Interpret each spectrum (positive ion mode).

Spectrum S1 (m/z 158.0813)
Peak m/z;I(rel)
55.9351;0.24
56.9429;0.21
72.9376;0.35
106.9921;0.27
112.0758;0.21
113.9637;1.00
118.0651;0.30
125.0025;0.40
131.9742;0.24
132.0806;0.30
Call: Best ion formula, uncertain: C7H12NO3+. This ion alone may not settle the call. Some main peaks are unassigned, so the spectrum may be mixed. tR 1.4 min.

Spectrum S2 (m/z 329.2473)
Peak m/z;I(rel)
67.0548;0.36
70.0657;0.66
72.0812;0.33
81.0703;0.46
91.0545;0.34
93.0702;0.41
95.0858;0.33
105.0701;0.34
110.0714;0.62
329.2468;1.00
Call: By mass alone: 110.0714 C5H8N3+, 105.0701 C8H9+, 95.0858 C7H11+, 93.0702 C7H9+, 91.0545 C7H7+, 81.0703 C6H9+, 72.0812 C4H10N+, 70.0657 C4H8N+, 67.0548 C5H7+. Often a marker: 110.0714 (histidine immonium), 91.0545 (benzyl or tropylium), 70.0657 (proline immonium); isomers are possible. Formula: undetermined. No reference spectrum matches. tR 1.4 min.

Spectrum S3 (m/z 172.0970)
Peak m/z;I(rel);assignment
55.0550;0.52;C4H7+
67.0548;0.41;C5H7+
72.0449;1.00;C3H6NO+
72.0813;0.61;C4H10N+
83.0496;0.50;C5H7O+
89.0713;0.82;
111.0442;0.67;C6H7O2+
126.0913;0.79;C7H12NO+
170.0961;0.73;
172.0966;0.73;precursor
Call: Best ion formula, uncertain: C8H14NO3+. Confidence 0.68. tR 1.4 min.

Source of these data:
Sample origin: Mus musculus
MS platform: Q Exactive Plus
Health: acute Chagas disease
Material: liver
Time: 17 days after infection
Method: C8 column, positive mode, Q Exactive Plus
Strain: C3H/HeJ
Treatment: infected, benznidazole
Title: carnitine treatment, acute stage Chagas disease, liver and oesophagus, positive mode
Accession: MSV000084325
